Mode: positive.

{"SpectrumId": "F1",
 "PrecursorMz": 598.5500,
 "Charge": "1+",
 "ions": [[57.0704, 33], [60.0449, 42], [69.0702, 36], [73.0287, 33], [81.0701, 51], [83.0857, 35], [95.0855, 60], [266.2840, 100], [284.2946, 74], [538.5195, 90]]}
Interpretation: Tentative composition C38H73NNaO2+. Another ion of the same compound would help confirm this. Confidence 0.58. It comes off at 6.4 min.
Fragment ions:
57.0704 C4H9+
60.0449 C2H6NO+
69.0702 C5H9+
73.0287 C3H5O2+
81.0701 C6H9+
83.0857 C6H11+
95.0855 C7H11+
266.2840 C18H36N+
284.2946 C18H38NO+

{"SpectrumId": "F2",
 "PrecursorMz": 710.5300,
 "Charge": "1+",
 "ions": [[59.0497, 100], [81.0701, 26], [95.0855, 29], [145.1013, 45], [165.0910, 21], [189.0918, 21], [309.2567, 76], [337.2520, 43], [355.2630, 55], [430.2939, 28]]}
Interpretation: C44H72NO6+; most likely C44H71NO6 as [M+H]+. No structure assigned. Likely class: Steroids and steroid derivatives. This scan alone may not settle the call. Confidence 0.78. It comes off at 6.4 min.
Fragment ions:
59.0497 C3H7O+
81.0701 C6H9+
95.0855 C7H11+
145.1013 C11H13+
165.0910 C10H13O2+
189.0918 C12H13O2+
309.2567 C23H33+
337.2520 C24H33O+
355.2630 C24H35O2+
430.2939 C26H40NO4+
Possible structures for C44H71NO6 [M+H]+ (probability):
0.15 CCCCCC=CCC=CCCCCCCCC(=O)OC1CCC2(C)C(CCC3C2CC(=O)C2(C)C(C(C)CCC(=O)NCC(=O)O)CCC32)C1 (in silico)
0.85 other

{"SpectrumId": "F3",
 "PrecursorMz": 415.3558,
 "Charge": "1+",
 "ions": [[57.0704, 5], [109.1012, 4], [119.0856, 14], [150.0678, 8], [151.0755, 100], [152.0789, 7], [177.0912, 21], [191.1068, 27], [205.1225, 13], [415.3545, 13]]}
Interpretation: Tentative composition C28H47O2+. Likely class: Prenol lipids. Confidence 0.87. It comes off at 6.4 min.
Fragment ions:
57.0704 C4H9+
109.1012 C8H13+
119.0856 C9H11+
151.0755 C9H11O2+
177.0912 C11H13O2+
191.1068 C12H15O2+
205.1225 C13H17O2+
415.3545 C28H47O2+ precursor
Possible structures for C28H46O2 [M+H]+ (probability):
0.28 CC(C)=CCCC(C)CCCC(C)CCCC1(C)CCc2cc(O)c(C)c(C)c2O1
0.13 CC(C)=CCCC(C)CCCC(C)CCCC1(C)CCc2c(C)c(O)cc(C)c2O1
0.59 other

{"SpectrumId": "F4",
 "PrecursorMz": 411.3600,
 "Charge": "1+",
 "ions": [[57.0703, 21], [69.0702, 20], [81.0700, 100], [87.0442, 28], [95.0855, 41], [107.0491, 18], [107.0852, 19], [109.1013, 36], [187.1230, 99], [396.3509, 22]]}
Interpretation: Fragments with one fitting formula: 109.1013 C8H13+, 107.0852 C8H11+, 95.0855 C7H11+, 87.0442 C4H7O2+, 81.0700 C6H9+, 69.0702 C5H9+, 57.0703 C4H9+. Formula candidates: C24H47N2O3+, score 0.22. It comes off at 6.5 min.

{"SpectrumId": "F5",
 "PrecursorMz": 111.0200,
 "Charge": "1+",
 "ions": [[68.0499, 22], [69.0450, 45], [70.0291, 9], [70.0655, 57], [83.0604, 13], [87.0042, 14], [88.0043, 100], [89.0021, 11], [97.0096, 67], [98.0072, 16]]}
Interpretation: Unknown. It comes off at 6.4 min.

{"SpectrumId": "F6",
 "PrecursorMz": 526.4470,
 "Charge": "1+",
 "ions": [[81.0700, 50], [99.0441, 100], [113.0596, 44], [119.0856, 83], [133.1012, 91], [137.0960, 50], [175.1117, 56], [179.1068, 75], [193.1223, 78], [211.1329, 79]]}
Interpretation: Formula candidates: C31H60NO5+, score 0.79. Under C31H60NO5+: fragments: 211.1329 C12H19O3+, 193.1223 C12H17O2+, 179.1068 C11H15O2+, 175.1117 C12H15O+, 137.0960 C9H13O+, 119.0856 C9H11+, 113.0596 C6H9O2+, 99.0441 C5H7O2+, 81.0700 C6H9+. It comes off at 6.5 min.

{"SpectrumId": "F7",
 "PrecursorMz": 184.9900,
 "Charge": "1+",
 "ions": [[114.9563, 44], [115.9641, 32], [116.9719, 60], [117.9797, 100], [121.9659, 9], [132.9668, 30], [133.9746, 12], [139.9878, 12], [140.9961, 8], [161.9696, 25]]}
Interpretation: Reads as inorganic or metal-containing ion. Confidence 0.80. It comes off at 6.5 min.

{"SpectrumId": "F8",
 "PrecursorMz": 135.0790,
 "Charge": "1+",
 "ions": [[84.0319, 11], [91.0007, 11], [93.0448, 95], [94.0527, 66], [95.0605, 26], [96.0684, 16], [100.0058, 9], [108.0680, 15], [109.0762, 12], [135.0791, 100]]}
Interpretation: Precursor loses HCN to 108.0680. Fragments with one fitting formula: 95.0605 C5H7N2+, 93.0448 C5H5N2+. It comes off at 6.5 min.

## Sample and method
Sample origin: Homo sapiens
Instrument: Q Exactive
Extract: ethanol-water (9:1)
Method: C18 positive ESI, Q Exactive
Clinical group: healthy
Material: feces
Data set: Amerindians UrbanizationGradient
Keywords: feces, urine, skin, urban
